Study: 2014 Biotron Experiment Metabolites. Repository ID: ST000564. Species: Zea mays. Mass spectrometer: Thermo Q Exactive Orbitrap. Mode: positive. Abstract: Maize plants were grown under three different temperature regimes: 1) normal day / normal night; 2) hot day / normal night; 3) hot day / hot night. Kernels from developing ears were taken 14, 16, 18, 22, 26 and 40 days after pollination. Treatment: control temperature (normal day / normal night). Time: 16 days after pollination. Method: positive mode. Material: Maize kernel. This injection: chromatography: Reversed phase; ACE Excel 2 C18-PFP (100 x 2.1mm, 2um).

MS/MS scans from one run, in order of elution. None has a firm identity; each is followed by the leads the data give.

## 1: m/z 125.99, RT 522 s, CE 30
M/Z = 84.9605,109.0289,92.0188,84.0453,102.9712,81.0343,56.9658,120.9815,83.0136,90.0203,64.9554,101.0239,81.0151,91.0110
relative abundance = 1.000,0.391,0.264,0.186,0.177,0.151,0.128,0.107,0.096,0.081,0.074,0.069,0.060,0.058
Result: No confident match or formula.

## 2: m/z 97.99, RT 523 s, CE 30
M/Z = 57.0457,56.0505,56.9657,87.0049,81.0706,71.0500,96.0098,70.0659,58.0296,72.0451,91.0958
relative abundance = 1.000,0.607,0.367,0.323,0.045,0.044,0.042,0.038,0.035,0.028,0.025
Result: Unknown. The spectrum may be mixed.

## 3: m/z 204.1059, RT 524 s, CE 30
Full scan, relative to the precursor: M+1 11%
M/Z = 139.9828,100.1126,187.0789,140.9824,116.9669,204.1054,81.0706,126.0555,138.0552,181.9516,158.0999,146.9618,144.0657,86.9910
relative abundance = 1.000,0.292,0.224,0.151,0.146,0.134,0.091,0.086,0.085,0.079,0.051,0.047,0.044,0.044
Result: Small ions: 100.1126 C6H14N+, 81.0706 C6H9+.

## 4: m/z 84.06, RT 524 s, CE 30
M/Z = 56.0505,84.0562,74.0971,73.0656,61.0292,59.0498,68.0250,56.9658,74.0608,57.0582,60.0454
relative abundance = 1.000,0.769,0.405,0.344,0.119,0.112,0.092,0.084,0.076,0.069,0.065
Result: No confident match or formula. The spectrum may be mixed.

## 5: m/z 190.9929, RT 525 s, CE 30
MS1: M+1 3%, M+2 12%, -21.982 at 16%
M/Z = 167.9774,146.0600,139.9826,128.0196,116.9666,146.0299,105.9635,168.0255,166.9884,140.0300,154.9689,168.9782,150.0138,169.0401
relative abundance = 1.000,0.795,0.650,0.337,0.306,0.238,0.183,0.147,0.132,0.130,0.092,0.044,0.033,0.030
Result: Reads as inorganic or metal-containing ion.

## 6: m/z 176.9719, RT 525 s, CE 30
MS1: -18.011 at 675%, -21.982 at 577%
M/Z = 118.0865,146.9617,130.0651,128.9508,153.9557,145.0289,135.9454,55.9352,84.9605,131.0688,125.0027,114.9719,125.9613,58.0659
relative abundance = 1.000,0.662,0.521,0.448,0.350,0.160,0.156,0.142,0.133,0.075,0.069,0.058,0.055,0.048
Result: Reads as inorganic or metal-containing ion.

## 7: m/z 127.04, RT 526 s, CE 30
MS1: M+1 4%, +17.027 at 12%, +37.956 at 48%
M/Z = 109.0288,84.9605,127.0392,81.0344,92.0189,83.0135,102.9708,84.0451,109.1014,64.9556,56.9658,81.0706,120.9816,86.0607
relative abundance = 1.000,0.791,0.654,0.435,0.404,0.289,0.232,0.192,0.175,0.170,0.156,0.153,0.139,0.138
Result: Small ions: 83.0135 C4H3O2+, 81.0344 C5H5O+.

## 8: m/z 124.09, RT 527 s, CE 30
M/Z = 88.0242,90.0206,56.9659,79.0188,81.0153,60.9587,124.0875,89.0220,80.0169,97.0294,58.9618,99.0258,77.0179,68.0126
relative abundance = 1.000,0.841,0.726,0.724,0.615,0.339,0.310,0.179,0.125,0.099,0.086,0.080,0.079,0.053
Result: No annotation. The spectrum may be mixed.

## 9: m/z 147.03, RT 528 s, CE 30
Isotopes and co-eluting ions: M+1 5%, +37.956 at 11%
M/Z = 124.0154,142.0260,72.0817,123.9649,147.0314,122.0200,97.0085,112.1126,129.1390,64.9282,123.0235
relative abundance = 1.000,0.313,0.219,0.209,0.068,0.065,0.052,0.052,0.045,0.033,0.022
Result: No confident match or formula.

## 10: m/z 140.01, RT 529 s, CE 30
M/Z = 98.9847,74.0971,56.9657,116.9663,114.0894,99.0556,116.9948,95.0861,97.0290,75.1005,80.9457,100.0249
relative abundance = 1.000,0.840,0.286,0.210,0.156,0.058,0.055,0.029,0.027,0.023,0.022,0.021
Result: No annotation. The spectrum may be mixed.

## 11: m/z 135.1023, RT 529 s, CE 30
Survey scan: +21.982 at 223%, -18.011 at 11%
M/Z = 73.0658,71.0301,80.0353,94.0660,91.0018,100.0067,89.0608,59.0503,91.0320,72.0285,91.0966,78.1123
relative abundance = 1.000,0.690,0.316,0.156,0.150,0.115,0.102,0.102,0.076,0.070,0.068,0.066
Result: Small ions: 89.0608 C4H9O2+, 73.0658 C4H9O+, 59.0503 C3H7O+.

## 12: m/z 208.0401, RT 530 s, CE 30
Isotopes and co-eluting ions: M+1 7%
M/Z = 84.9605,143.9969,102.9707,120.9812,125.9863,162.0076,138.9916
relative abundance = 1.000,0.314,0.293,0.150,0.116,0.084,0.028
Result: Probably not a sample metabolite as such: calcium adduct ion, CaC7H10N3O2+.

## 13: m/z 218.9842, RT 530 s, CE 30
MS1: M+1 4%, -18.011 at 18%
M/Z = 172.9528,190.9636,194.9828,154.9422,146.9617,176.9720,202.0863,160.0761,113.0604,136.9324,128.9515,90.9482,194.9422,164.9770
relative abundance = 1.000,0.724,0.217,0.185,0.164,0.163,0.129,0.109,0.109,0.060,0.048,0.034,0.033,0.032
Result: Reads as inorganic or metal-containing ion.

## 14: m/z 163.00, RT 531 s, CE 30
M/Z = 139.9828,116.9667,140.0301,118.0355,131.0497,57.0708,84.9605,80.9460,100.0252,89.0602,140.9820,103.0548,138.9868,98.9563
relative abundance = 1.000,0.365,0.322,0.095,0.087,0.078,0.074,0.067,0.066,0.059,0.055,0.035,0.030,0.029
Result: Reads as inorganic or metal-containing ion.

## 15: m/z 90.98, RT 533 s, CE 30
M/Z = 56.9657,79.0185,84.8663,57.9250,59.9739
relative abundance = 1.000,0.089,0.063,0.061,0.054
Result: Reads as inorganic or metal-containing ion. The spectrum may be mixed.

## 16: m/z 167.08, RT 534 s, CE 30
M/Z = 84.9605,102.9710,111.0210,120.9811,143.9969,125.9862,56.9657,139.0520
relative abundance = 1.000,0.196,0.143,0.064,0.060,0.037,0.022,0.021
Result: Reads as inorganic or metal-containing ion.

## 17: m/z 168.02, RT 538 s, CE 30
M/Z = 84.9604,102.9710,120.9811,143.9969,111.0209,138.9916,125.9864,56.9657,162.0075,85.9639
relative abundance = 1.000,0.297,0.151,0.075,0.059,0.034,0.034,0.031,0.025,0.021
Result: Reads as inorganic or metal-containing ion.

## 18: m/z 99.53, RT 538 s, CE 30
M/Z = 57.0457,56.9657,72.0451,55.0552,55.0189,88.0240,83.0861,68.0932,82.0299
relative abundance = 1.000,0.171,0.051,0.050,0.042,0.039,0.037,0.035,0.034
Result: No confident match or formula. The spectrum may be mixed.

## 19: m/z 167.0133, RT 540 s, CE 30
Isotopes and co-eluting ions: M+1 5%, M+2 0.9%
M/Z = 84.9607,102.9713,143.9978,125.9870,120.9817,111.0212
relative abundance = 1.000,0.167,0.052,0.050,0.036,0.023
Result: Reads as inorganic or metal-containing ion.

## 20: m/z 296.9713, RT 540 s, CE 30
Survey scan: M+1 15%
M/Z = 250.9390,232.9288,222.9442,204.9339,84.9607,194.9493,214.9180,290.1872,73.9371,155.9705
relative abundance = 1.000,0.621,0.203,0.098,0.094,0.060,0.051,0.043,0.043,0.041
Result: Reads as inorganic or metal-containing ion.

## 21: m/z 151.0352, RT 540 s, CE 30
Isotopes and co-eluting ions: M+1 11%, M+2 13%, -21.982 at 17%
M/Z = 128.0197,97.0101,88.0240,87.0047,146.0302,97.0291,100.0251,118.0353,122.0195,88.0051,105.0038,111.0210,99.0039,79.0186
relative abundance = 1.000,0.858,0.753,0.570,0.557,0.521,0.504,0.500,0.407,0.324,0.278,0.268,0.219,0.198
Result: Probably not a sample metabolite as such: magnesium adduct ion, MgC5H7N2O2+.

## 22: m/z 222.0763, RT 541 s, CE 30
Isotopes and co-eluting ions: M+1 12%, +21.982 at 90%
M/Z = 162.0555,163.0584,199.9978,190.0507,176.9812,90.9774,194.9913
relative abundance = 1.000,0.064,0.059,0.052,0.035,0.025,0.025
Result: No confident match or formula.

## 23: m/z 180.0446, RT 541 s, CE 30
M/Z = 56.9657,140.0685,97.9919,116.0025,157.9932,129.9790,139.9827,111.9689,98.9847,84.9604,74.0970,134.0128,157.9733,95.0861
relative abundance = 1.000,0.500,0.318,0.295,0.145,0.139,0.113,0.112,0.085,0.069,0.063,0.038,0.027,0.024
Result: Probably not a sample metabolite as such: calcium adduct ion, CaC6H10N3O+. The spectrum may be mixed.

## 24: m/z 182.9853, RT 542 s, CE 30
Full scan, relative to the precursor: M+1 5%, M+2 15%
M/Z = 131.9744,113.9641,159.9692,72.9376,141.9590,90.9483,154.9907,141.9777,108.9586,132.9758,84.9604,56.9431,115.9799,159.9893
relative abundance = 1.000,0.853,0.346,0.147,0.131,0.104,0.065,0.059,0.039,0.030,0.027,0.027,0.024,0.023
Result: Reads as inorganic or metal-containing ion.

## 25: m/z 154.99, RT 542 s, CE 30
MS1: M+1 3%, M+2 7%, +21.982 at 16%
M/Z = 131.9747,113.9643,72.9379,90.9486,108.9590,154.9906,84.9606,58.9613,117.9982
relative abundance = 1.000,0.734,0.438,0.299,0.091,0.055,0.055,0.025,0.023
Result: Reads as inorganic or metal-containing ion.

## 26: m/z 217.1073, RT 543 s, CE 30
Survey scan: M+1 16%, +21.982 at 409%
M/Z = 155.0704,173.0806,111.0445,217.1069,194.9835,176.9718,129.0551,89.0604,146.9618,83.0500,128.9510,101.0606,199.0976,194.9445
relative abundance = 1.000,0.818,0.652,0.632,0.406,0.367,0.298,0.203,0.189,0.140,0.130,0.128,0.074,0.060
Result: Small ions: 101.0606 C5H9O2+, 89.0604 C4H9O2+, 83.0500 C5H7O+.

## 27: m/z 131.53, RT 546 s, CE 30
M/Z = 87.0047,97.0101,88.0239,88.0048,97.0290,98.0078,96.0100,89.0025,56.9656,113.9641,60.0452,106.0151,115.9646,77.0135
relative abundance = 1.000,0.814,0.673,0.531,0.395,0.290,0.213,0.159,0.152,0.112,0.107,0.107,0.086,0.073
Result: No confident match or formula.

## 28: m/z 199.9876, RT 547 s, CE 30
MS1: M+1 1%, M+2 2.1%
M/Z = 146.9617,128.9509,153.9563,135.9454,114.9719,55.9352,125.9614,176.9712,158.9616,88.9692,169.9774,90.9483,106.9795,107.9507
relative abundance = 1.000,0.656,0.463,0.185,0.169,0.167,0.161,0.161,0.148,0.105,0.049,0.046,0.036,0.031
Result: Reads as inorganic or metal-containing ion.

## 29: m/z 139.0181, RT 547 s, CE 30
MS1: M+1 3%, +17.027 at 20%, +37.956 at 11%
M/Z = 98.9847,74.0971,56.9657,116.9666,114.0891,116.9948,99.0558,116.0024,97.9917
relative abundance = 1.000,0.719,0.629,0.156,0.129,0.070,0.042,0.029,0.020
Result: Reads as inorganic or metal-containing ion.
